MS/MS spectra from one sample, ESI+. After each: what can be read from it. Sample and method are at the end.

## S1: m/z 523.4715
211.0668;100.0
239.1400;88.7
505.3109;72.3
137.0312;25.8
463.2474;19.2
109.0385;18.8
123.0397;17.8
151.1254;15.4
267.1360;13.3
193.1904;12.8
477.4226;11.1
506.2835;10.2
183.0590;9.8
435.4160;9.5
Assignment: Composition C33H63O4+; not identified further. A better scan would help confirm this. Some main peaks are unassigned, so the spectrum may be mixed. RT = 862 s

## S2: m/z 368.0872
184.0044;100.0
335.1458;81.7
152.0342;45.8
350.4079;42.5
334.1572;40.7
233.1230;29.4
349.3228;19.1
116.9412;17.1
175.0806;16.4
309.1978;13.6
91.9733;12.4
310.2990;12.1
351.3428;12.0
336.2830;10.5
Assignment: Composition C16H16F2N3O3S+; not identified further. A better scan would help confirm this. RT = 186 s

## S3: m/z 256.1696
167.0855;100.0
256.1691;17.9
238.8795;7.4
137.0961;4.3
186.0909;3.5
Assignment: Ion formula probably C17H22NO+. Likely class: Benzene and substituted derivatives. RT = 227 s.
Peaks: m/z 137.0961 C9H13O+ | m/z 167.0855 C13H11+ (C4H11NO lost) | m/z 256.1691 C17H22NO+ precursor

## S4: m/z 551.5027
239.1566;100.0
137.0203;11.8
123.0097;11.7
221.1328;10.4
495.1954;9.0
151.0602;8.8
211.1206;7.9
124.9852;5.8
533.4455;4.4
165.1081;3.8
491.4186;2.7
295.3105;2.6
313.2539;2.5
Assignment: Composition C35H67O4+; not identified further. A better scan would help confirm this. Some main peaks are unassigned, so the spectrum may be mixed. RT = 988 s

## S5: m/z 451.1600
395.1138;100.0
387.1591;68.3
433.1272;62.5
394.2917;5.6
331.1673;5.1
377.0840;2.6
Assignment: Formula candidates: C23H23N4O6+ (score 0.60, explains 86%). Top candidate: [M+H]+ of C23H22N4O6. RT = 307 s

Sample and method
Organism: Homo sapiens
MS platform: LTQ Velos ETD
Preparation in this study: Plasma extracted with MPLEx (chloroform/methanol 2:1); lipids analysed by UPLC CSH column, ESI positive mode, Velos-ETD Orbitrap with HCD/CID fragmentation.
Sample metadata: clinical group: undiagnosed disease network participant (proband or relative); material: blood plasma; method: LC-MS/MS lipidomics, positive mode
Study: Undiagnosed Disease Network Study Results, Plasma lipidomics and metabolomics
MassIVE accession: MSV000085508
